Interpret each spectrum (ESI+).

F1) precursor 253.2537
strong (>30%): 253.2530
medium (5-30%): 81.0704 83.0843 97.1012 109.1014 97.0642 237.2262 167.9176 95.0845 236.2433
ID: Best ion formula, uncertain: C17H33O+. This scan alone may not settle the call. Elutes at 4.5 min.

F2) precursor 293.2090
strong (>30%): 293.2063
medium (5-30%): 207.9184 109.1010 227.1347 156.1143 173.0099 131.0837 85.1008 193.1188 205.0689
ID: Best ion formula, uncertain: C16H30NaO3+. This ion alone may not settle the call. Elutes at 4.5 min.

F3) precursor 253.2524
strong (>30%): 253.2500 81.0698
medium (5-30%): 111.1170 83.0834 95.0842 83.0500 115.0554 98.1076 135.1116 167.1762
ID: Low-mass fragments fit 111.1170 C8H15+, 83.0500 C5H7O+, 81.0698 C6H9+. Elutes at 4.5 min.

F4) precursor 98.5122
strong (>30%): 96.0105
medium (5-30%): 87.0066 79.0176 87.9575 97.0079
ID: No annotation. Elutes at 4.3 min.

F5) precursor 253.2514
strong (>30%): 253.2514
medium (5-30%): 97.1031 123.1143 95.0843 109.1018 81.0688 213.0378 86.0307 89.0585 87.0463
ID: Best ion formula, uncertain: C17H33O+. This scan alone may not settle the call. Some main peaks are unassigned, so the spectrum may be mixed. Elutes at 4.6 min.

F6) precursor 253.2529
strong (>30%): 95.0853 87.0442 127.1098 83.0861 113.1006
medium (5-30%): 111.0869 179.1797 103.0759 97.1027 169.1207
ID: Low-mass fragments fit 95.0853 C7H11+, 83.0861 C6H11+. Elutes at 4.6 min.

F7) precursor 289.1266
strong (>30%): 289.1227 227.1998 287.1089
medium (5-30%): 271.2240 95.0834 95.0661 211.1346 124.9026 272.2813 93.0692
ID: Low-mass fragments fit 93.0692 C7H9+. Elutes at 4.5 min.

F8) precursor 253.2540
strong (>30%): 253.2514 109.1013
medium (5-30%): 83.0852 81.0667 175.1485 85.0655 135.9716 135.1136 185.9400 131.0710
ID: Low-mass fragments fit 109.1013 C8H13+, 85.0655 C5H9O+, 83.0852 C6H11+. Elutes at 4.6 min.

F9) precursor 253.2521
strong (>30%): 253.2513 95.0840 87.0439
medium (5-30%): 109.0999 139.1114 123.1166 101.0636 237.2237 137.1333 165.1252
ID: Best ion formula, uncertain: C17H33O+. Elutes at 4.5 min.

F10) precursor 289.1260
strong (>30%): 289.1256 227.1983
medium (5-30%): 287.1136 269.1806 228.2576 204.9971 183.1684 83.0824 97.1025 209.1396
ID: Unassigned. Elutes at 4.5 min.

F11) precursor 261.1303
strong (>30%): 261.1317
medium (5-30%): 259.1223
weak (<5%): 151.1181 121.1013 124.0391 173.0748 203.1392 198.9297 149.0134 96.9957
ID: Best ion formula, uncertain: C10H22NaO6+. This scan alone may not settle the call. Elutes at 4.2 min.

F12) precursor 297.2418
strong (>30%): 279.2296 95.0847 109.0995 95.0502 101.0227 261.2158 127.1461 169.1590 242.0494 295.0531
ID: Mass differences fit H2O to 279.2296. The ion is C18H33O3+. This scan alone may not settle the call. Elutes at 4.4 min.

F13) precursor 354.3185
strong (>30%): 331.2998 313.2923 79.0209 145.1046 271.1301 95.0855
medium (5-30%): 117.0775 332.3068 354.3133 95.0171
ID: Low-mass fragments fit 95.0855 C7H11+. Elutes at 4.2 min.

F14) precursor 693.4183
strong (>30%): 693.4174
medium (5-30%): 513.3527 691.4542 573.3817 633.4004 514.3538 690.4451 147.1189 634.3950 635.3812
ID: Mass differences fit C6H12O6 to 513.3527. Elutes at 4.7 min.

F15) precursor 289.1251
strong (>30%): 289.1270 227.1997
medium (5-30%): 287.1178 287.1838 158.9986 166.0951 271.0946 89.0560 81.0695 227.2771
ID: Low-mass fragments fit 81.0695 C6H9+. Elutes at 4.4 min.

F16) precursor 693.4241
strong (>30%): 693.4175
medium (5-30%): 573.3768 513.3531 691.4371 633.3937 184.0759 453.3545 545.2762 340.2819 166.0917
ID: Not annotated. Elutes at 4.6 min.

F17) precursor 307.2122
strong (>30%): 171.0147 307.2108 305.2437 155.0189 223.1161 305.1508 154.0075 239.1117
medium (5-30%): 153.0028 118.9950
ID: Unknown. Elutes at 4.7 min.

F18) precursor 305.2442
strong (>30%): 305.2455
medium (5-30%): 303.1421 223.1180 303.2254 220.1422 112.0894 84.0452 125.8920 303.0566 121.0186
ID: Best ion formula, uncertain: C18H34NaO2+. This ion alone may not settle the call. Elutes at 4.2 min.

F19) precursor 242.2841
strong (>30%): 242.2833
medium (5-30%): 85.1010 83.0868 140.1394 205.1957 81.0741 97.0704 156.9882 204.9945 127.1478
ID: The ion is C16H36N+. Elutes at 4.7 min.

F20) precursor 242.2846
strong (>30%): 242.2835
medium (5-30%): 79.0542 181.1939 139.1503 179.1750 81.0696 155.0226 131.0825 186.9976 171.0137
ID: Best ion formula, uncertain: C16H36N+. Elutes at 4.7 min.

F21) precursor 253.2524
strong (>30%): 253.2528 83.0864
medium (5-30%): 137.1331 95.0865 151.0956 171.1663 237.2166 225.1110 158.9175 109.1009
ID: Best ion formula, uncertain: C17H33O+. Elutes at 4.4 min.

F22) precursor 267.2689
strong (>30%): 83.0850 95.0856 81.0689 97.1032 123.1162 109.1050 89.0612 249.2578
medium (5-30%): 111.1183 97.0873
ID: Mass differences fit H2O to 249.2578. The ion is C18H35O+. Elutes at 4.2 min.

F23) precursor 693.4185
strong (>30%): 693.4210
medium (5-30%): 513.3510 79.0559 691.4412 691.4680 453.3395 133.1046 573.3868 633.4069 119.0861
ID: Low-mass fragments fit 119.0861 C9H11+. Elutes at 4.8 min.

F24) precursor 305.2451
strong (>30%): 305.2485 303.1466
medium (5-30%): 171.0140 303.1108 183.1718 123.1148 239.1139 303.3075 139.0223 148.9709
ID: No confident match or formula. Elutes at 4.3 min.

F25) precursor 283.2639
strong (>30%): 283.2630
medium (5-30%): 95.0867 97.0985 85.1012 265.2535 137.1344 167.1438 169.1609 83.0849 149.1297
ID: Mass differences fit H2O to 265.2535. The ion is C18H35O2+. Elutes at 4.7 min.

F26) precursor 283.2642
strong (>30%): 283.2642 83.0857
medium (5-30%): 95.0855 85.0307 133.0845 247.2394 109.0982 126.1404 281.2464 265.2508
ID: The ion is C18H35O2+. Elutes at 4.6 min.

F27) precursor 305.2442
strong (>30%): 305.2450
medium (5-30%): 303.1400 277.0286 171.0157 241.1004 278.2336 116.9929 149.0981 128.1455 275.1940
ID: Best ion formula, uncertain: C18H34NaO2+. This ion alone may not settle the call. Elutes at 4.3 min.

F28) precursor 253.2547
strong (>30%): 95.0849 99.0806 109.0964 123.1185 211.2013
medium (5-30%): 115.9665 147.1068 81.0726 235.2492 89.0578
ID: No confident match or formula. Elutes at 4.5 min.

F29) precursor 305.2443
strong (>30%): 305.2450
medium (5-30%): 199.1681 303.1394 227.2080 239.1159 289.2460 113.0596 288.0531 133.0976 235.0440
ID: Best ion formula, uncertain: C18H34NaO2+. This ion alone may not settle the call. Elutes at 4.3 min.

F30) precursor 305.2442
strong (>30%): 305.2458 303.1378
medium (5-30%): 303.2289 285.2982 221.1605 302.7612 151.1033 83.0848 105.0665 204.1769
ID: Best ion formula, uncertain: C18H34NaO2+. This ion alone may not settle the call. Elutes at 4.8 min.

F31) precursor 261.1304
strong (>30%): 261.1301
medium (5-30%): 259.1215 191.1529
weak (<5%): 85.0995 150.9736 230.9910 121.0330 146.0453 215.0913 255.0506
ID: Best ion formula, uncertain: C10H22NaO6+. This scan alone may not settle the call. Elutes at 4.3 min.

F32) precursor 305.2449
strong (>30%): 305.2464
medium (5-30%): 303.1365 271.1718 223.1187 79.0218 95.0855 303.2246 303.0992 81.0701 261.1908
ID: Best ion formula, uncertain: C18H34NaO2+. This ion alone may not settle the call. Elutes at 4.3 min.

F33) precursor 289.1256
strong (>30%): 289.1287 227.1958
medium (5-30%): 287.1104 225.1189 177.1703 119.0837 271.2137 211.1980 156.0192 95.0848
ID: Low-mass fragments fit 95.0848 C7H11+. Elutes at 4.5 min.

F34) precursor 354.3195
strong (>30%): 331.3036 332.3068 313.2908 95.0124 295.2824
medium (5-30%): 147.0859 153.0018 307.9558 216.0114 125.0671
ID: Low-mass fragments fit 95.0124 C5H3O2+. Elutes at 4.4 min.

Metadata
Mass spectrometer: maXis
Study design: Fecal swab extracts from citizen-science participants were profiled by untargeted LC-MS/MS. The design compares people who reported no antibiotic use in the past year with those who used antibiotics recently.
Run type: blank
Method: RP C18 LC-MS/MS positive, maXis qTOF
Study: AMG 500 antibiotics 09222016
MassIVE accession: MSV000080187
